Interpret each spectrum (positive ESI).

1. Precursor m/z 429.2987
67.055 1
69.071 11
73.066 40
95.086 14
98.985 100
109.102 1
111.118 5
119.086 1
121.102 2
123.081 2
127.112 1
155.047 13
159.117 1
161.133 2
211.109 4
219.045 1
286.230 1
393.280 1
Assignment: Tentative composition C27H41O4+. This scan alone may not settle the call. Much of the strong signal is not assigned to this ion. Retention time: 16.3 min.

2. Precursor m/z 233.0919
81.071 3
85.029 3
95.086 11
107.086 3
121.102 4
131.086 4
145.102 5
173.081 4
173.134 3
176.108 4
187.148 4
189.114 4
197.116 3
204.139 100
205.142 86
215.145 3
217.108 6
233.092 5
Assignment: Composition C8H19NaO4P+; not identified further. Another ion of the same compound would help confirm this. Much of the strong signal is not assigned to this ion. Retention time: 16.4 min.

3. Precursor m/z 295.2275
57.071 12 C4H9+
71.086 12 C5H11+
81.071 16 C6H9+
93.070 10 C7H9+
95.086 12 C7H11+
99.081 13 C6H11O+ (loss of C12H20O2)
107.050 72 C7H7O+ (loss of C11H24O2)
107.086 9 C8H11+ (loss of C10H20O3)
109.102 12 C8H13+ (loss of C10H18O3)
121.102 11 C9H13+ (loss of C9H18O3)
123.081 8 C8H11O+ (loss of C10H20O2)
135.117 9 C10H15+ (loss of C8H16O3)
137.096 9 C9H13O+ (loss of C9H18O2)
149.060 100 C9H9O2+ (loss of C9H22O)
151.112 11 C10H15O+ (loss of C8H16O2)
167.071 87 C9H11O3+ (loss of C9H20)
277.217 59 C18H29O2+ (loss of H2O)
295.228 45 precursor
Assignment: C18H31O3+; most likely C18H30O3 as [M+H]+. No structure assigned. Retention time: 16.5 min.

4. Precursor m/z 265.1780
57.071 17 C4H9+
67.055 13 C5H7+ (loss of C9H19NaO3)
81.071 18 C6H9+ (loss of C8H17NaO3)
95.050 12 C6H7O+ (loss of C8H19NaO2)
95.086 31 C7H11+ (loss of C7H15NaO3)
107.050 100 C7H7O+ (loss of C7H19NaO2)
107.086 13 C8H11+ (loss of C6H15NaO3)
108.053 40
109.102 20 C8H13+ (loss of C6H13NaO3)
119.086 13 C9H11+ (loss of C5H15NaO3)
121.102 14 C9H13+ (loss of C5H13NaO3)
133.101 14 C10H13+ (loss of C4H13NaO3)
135.081 22 C9H11O+ (loss of C5H15NaO2)
149.060 20
159.118 13 C12H15+ (loss of C2H11NaO3)
161.096 14
175.076 23
265.179 30 precursor
Assignment: Tentative composition C14H26NaO3+. Retention time: 16.4 min.

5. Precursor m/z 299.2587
57.071 62 C4H9+
67.055 39 C5H7+
69.071 64 C5H9+
71.086 73 C5H11+
81.071 100 C6H9+
83.086 65 C6H11+
89.061 68
89.072 37
95.086 86 C7H11+
97.102 92 C7H13+
109.102 60 C8H13+ (loss of C10H22O3)
121.102 45 C9H13+ (loss of C9H22O3)
123.117 60 C9H15+ (loss of C9H20O3)
133.087 44
133.102 40 C10H13+ (loss of C8H22O3)
141.128 39 C9H17O+ (loss of C9H18O2)
147.118 42 C11H15+ (loss of C7H20O3)
155.143 52 C10H19O+ (loss of C8H16O2)
Assignment: C18H35O3+; most likely C18H34O3 as [M+H]+. No structure assigned. Likely class: Fatty Acyls. Retention time: 16.5 min.
Chance of each structure for C18H34O3 [M+H]+: 9-Oxooctadecanoic acid, CCCCCCCCCC(=O)CCCCCCCC(=O)O: 0.30; 10-Oxooctadecanoic acid, CCCCCCCCC(=O)CCCCCCCCC(=O)O: 0.05; FA 18:1+1O, CCCCCCCCC1OC1CCCCCCCC(=O)O: 0.04; none of these: 0.61

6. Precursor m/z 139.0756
55.055 12 C4H7+ (loss of C4H4O2)
69.034 10 C4H5O+ (loss of C4H6O)
69.071 15 C5H9+ (loss of C3H2O2)
79.055 11 C6H7+ (loss of C2H4O2)
81.071 11 C6H9+ (loss of C2H2O2)
83.050 22 C5H7O+ (loss of C3H4O)
93.071 38 C7H9+ (loss of CH2O2)
95.050 24 C6H7O+ (loss of C2H4O)
95.086 19 C7H11+ (loss of CO2)
97.066 25 C6H9O+ (loss of C2H2O)
98.985 100
111.081 10 C7H11O+ (loss of CO)
116.973 17
121.029 17
121.040 11
121.065 16 C8H9O+ (loss of H2O)
121.102 20
139.076 55 precursor
Assignment: C8H11O2+; most likely C8H10O2 as [M+H]+. No structure assigned. Retention time: 16.5 min.
Chance of each structure for C8H10O2 [M+H]+: 4-Hydroxyphenylethanol, OCCc1ccc(O)cc1: 0.22; 4-[(1S)-1-hydroxyethyl]phenol, CC(O)c1ccc(O)cc1: 0.08; OCC(O)c1ccccc1: 0.04; Anisyl alcohol, COc1ccc(CO)cc1: 0.04; none of these: 0.62

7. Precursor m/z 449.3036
67.055 1
79.055 1
81.071 3
93.071 1
95.086 3
98.957 1
98.985 100 H4O4P+
99.009 1
107.086 3
109.102 3
121.102 15 C9H13+
135.117 3
147.117 1
155.047 14 C4H12O4P+
203.180 3
211.110 3
221.191 4
239.201 5 C15H27O2+
Assignment: Tentative composition C23H46O6P+. Retention time: 16.5 min.

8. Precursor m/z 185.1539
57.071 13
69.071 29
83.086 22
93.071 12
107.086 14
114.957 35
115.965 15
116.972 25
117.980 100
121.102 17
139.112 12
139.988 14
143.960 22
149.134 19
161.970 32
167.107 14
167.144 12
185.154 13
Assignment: C11H21O2+; most likely C11H20O2 as [M+H]+. No structure assigned. Much of the strong signal is not assigned to this ion. Retention time: 16.4 min.

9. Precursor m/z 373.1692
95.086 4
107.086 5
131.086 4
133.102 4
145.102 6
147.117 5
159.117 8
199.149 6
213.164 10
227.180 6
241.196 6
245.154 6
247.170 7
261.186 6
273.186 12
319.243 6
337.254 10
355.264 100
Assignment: Small ions: 159.117 C12H15+, 147.117 C11H15+, 145.102 C11H13+, 107.086 C8H11+. Retention time: 16.6 min.

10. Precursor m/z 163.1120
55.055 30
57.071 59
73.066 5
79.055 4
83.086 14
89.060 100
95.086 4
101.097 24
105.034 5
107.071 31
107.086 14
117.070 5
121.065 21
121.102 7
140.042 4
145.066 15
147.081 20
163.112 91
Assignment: Composition C11H15O+; not identified further. Retention time: 16.5 min.

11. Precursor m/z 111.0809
55.019 5 C3H3O+ (loss of C4H8)
55.055 31 C4H7+ (loss of C3H4O)
67.055 6 C5H7+ (loss of C2H4O)
69.071 37 C5H9+ (loss of C2H2O)
83.050 17 C5H7O+ (loss of C2H4)
88.005 58
89.003 18
91.055 13
93.035 4
93.071 24 C7H9+ (loss of H2O)
95.050 3 C6H7O+ (loss of CH4)
97.010 17
98.008 3
111.081 100 precursor
Assignment: Composition C7H11O+; not identified further. Retention time: 16.6 min.

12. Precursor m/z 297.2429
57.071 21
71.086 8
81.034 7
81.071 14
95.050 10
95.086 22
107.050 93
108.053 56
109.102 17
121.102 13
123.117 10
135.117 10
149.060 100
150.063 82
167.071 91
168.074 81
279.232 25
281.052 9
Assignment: C18H33O3+; most likely C18H32O3 as [M+H]+. No structure assigned. Much of the strong signal is not assigned to this ion. Retention time: 16.5 min.

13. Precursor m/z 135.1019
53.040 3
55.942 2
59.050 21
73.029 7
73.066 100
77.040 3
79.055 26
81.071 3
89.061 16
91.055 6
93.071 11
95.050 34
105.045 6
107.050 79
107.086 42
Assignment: Likely 2-(2-Ethoxyethoxy)ethanol, CCOCCOCCO (C6H14O3, [M+H]+). Retention time: 16.5 min.

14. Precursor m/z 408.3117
107.086 3
121.102 3
147.117 2
159.117 3
161.133 2
213.164 7 C16H21+ (loss of C8H21NO4)
227.180 3
229.159 2
241.159 2
241.196 3
243.211 3
285.221 3
313.217 2
319.243 10 C24H31+ (loss of H11NO4)
337.253 48 C24H33O+ (loss of H9NO3)
355.264 100 C24H35O2+ (loss of 2 H2O + NH3)
356.267 5
373.275 19 C24H37O3+ (loss of H2O + NH3)
Assignment: [M+NH4]+ of C24H38O4; a weak lead is 7alpha-hydroxy-3-oxo-5beta-cholan-24-oate, CC(CCC(=O)O)C1CCC2C3C(O)CC4CC(=O)CCC4(C)C3CCC12C or something close to it. Likely class: Steroids and steroid derivatives. Retention time: 16.4 min.
Chance of each structure for C24H38O4 [M+NH4]+: Apocholic acid, CC(CCC(=O)O)C1CCC2=C3CCC4CC(O)CCC4(C)C3CC(O)C21C: 0.30; 7alpha-hydroxy-3-oxo-5beta-cholan-24-oate, CC(CCC(=O)O)C1CCC2C3C(O)CC4CC(=O)CCC4(C)C3CCC12C: 0.12; none of these: 0.58

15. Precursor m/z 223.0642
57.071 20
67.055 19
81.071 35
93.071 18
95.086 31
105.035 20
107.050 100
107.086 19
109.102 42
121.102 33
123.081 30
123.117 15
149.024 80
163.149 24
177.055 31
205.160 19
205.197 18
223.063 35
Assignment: Small ions: 107.086 C8H11+, 107.050 C7H7O+, 95.086 C7H11+, 93.071 C7H9+, 81.071 C6H9+, 67.055 C5H7+, 57.071 C4H9+. Retention time: 16.6 min.

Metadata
Species: Mus musculus
Acquired on: Q-Exactive
Study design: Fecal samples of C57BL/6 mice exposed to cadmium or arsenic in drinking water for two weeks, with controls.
Sample: strain: C57BL/6; method: nanoLC Q-Exactive positive DDA; time: 2 weeks exposure; medium: drinking water; material: feces
Study: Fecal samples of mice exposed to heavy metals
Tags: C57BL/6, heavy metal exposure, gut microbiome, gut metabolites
